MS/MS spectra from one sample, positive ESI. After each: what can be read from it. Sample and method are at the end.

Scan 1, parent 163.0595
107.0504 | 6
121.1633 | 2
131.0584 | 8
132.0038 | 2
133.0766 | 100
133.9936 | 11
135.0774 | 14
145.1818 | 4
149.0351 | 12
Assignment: Best ion formula, uncertain: C6H11O5+. This scan alone may not settle the call. Much of the strong signal is not assigned to this ion. Observed at 10.7 min.

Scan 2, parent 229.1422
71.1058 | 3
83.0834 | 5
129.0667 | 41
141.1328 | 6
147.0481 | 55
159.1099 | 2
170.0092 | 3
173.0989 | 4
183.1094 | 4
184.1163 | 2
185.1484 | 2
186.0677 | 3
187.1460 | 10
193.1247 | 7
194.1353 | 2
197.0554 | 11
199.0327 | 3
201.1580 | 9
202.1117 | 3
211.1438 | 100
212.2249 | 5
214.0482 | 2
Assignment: Best ion formula, uncertain: C12H21O4+. This scan alone may not settle the call. Much of the strong signal is not assigned to this ion. Observed at 10.7 min.

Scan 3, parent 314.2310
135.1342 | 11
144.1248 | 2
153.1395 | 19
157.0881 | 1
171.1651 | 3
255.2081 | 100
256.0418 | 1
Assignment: Best ion formula, uncertain: C17H32NO4+. This scan alone may not settle the call. Much of the strong signal is not assigned to this ion. Observed at 10.7 min.

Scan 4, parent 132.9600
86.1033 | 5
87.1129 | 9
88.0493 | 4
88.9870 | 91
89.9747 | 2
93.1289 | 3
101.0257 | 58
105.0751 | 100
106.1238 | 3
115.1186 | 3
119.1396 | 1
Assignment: Likely inorganic or metal-containing ion. This scan alone may not settle the call. Observed at 10.7 min.

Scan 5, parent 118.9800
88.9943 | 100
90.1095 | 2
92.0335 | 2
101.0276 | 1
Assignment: Likely inorganic or metal-containing ion. This scan alone may not settle the call. Observed at 10.7 min.

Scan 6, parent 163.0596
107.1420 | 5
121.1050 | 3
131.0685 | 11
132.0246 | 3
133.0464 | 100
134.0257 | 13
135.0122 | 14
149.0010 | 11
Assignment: Best ion formula, uncertain: C6H11O5+. This scan alone may not settle the call. Observed at 10.7 min.

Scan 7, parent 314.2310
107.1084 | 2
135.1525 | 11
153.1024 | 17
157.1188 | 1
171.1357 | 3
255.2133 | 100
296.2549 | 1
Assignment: Best ion formula, uncertain: C17H32NO4+. This scan alone may not settle the call. Much of the strong signal is not assigned to this ion. Observed at 10.7 min.

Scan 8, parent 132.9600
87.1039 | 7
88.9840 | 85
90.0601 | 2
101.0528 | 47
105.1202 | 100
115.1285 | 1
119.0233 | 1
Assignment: Likely inorganic or metal-containing ion. This scan alone may not settle the call. Observed at 10.7 min.

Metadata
Instrument: LTQ Orbitrap Velos (Thermo Scientific)
Sample: run type: pooled QC
Data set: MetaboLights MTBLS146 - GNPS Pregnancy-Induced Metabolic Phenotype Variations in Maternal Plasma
